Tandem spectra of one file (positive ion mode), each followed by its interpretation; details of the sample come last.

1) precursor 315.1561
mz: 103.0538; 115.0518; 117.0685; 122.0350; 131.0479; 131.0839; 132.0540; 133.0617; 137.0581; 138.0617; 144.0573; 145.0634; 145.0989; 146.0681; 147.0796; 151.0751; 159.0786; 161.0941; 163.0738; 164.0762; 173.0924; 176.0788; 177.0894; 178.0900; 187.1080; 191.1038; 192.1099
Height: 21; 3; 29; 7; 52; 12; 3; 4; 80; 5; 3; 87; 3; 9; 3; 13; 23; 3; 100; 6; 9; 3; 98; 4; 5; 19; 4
Formula candidates: C14H23N2O6+ (score 0.13, explains 96%). Fragments with one fitting formula: 103.0538 C8H7+. RT = 7.0 min

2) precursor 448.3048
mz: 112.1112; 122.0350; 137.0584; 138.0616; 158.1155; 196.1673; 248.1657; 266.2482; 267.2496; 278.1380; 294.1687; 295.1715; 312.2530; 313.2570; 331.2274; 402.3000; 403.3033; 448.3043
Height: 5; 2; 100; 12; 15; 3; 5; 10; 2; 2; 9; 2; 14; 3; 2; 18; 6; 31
Tentative composition C26H42NO5+. RT = 7.7 min.
Annotated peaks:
  112.1112 C7H14N+
  137.0584 C8H9O2+
  158.1155 C8H16NO2+
  266.2482 C17H32NO+
  294.1687 C16H24NO4+
  312.2530 C18H34NO3+
  402.3000 C25H40NO3+ (loss of CH2O2)
  448.3043 C26H42NO5+ (precursor)

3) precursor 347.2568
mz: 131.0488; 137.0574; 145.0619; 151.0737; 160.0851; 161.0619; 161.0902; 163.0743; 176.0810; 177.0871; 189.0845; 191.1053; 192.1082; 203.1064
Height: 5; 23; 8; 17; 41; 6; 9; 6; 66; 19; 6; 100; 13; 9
[M+H-H2O]+ of C22H36O4; a weak lead is Methyl-10-gingerol, CCCCCCCCCC(O)CC(=O)CCc1ccc(OC)c(OC)c1 or something close to it. RT = 7.7 min.
Ranked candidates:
  Methyl-10-gingerol, CCCCCCCCCC(O)CC(=O)CCc1ccc(OC)c(OC)c1 as [M+H-H2O]+: 40%
  1-(3,4-dimethoxyphenyl)tetradec-4-en-6-one, CCCCCCCCC(=O)C=CCCCc1ccc(OC)c(OC)c1 as [M+H]+: 3%
  none of these: 57%
Annotated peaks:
  131.0488 C9H7O+
  137.0574 C8H9O2+
  151.0737 C9H11O2+
  163.0743 C10H11O2+
  191.1053 C12H15O2+
  203.1064 C13H15O2+

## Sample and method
Source given for the study: food metagenome
Acquired on: maXis
Preparation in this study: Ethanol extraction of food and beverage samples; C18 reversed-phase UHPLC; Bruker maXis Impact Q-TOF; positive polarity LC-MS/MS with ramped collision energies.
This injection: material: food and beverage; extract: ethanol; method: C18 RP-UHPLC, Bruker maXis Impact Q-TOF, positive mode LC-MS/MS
Dataset: Global Foodomics dataset 3500
Keywords: food
